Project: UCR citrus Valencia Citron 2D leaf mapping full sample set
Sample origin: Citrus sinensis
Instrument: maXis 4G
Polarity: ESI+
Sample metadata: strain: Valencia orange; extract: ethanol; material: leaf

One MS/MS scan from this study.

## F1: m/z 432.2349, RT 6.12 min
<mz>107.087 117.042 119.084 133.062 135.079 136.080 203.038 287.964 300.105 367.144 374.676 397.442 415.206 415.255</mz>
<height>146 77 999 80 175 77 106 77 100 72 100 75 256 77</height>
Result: Losses from the precursor: NH3 to 415.206. Ion formula C24H34NO6+; adduct and structure open. A better scan would help confirm this. (p = 0.95)
